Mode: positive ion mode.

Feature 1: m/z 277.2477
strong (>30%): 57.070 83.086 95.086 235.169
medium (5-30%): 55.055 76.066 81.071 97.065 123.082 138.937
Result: Ion formula probably C14H33N2O3+. This ion alone may not settle the call. Estimated probability 0.84. RT 750 s. CE 30.
Peak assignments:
  55.055 C4H7+
  57.070 C4H9+
  81.071 C6H9+
  83.086 C6H11+
  95.086 C7H11+
  97.065 C6H9O+
  123.082 C8H11O+

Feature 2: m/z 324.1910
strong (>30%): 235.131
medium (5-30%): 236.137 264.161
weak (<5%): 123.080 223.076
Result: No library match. Tentative formulas, best first: C16H26N3O4+ (74% of fragment height). Top candidate: [M+H]+ of C16H25N3O4. RT 750 s. CE 30.

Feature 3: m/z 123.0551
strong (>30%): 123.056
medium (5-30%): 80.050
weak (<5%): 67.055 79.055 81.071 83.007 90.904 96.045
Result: Likely Nicotinamide, NC(=O)c1cccnc1 (C6H6N2O, [M+H]+). Likely class: Pyridines and derivatives. Estimated probability 0.88. RT 751 s. CE 30.
Peak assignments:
  67.055 C5H7+
  80.050 C5H6N+
  96.045 C5H6NO+
  123.056 precursor
Ranked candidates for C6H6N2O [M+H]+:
  Nicotinamide, NC(=O)c1cccnc1, p=88%
  Isonicotinamide, NC(=O)c1ccncc1, p=6%
  not listed, p=6%

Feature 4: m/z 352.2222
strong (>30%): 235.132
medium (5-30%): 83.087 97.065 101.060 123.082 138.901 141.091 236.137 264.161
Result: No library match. Tentative formulas, best first: C18H30N3O4+ (68% of fragment height). Top candidate: [M+H]+ of C18H29N3O4. Assuming C18H30N3O4+: fragments: 264.161 C15H22NO3+, 141.091 C8H13O2+, 123.082 C8H11O+, 101.060 C5H9O2+, 97.065 C6H9O+. RT 751 s. CE 30.

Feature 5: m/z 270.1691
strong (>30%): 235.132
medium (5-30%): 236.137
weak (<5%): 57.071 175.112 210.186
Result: Likely formula C14H20O4 ([M+NH4]+, ion C14H24NO4+). RT 751 s. CE 30.

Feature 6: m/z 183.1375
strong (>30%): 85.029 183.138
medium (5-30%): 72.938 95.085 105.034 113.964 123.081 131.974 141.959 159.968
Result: Likely formula C11H18O2 ([M+H]+, ion C11H19O2+). RT 753 s. CE 30.

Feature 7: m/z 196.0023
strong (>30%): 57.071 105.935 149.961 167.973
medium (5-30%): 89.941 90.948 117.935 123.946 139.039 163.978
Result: Reads as inorganic or metal-containing ion. Estimated probability 0.80. RT 754 s. CE 30.

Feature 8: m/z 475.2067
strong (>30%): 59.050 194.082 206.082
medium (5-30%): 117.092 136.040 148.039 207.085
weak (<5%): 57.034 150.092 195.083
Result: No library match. Tentative formulas, best first: C25H35N2O3S2+ (92% of fragment height). Fragments with one fitting formula: 117.092 C6H13O2+, 59.050 C3H7O+. RT 754 s. CE 30.

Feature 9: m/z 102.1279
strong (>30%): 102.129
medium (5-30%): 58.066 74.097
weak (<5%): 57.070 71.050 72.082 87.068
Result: Likely Triethylamine, CCN(CC)CC (C6H15N, [M+H]+). Likely class: Organonitrogen compounds. Estimated probability 0.77. RT 755 s. CE 30.
Peak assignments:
  57.070 C4H9+
  58.066 C3H8N+
  72.082 C4H10N+
  74.097 C4H12N+
  102.129 precursor
Ranked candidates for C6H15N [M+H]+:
  Triethylamine, CCN(CC)CC, p=77%
  not listed, p=23%

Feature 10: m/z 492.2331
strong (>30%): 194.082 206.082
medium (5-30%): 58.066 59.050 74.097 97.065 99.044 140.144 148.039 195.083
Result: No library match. Tentative formulas, best first: C24H34N3O8+ (76% of fragment height); C25H38N3O3S2+ (87% of fragment height). Fragments with one fitting formula: 140.144 C9H18N+, 99.044 C5H7O2+, 97.065 C6H9O+, 74.097 C4H12N+, 58.066 C3H8N+. RT 756 s. CE 30.

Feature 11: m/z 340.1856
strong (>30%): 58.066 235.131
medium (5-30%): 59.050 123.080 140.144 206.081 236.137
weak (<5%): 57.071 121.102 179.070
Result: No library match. Tentative formulas, best first: C16H26N3O5+ (88% of fragment height). Top candidate: [M+H]+ of C16H25N3O5. Assuming C16H26N3O5+: assigned ions: 206.081 C11H12NO3+, 140.144 C9H18N+, 123.080 C8H11O+, 59.050 C3H7O+, 58.066 C3H8N+. RT 756 s. CE 30.

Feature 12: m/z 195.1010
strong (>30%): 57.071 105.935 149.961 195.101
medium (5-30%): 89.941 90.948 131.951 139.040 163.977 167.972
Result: Likely formula C11H14O3 ([M+H]+, ion C11H15O3+). Some main peaks are unassigned, so the spectrum may be mixed. RT 756 s. CE 30.

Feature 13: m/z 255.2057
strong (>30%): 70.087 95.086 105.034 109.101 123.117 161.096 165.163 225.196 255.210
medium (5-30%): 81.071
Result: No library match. No formula scored well. Losses from the precursor: CH2O to 225.196. Fragments with one fitting formula: 123.117 C9H15+, 109.101 C8H13+, 95.086 C7H11+, 81.071 C6H9+. RT 757 s. CE 30.

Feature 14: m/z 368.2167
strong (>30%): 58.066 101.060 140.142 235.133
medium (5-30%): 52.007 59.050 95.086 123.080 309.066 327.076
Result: Ion formula probably C18H30N3O5+. A better scan would help confirm this. Estimated probability 0.73. RT 757 s. CE 30.
Peak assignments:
  52.007 C2N2+•
  58.066 C3H8N+
  59.050 C3H7O+
  95.086 C7H11+
  101.060 C5H9O2+
  123.080 C8H11O+
  235.133 C12H17N3O2+•

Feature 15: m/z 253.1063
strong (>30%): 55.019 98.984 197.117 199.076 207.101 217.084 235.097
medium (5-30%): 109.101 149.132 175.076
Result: Likely formula C13H16O5 ([M+H]+, ion C13H17O5+). Estimated probability 0.90. RT 758 s. CE 30.
Peak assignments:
  55.019 C3H3O+
  109.101 C8H13+
  175.076 C11H11O2+
  197.117 C11H17O3+
  199.076 C13H11O2+
  235.097 C13H15O4+

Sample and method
Organism: Homo sapiens
Acquired on: Agilent 6545 QTOF
Genotype: KDM2B knockdown (shKDM2B)
Strain: MDA-MB-231
Material: breast cancer cells
Extract: 80% methanol
This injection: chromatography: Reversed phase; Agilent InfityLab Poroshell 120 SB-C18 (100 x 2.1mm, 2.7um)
Data set: Transcriptional regulation of amino acid metabolism by KDM2B
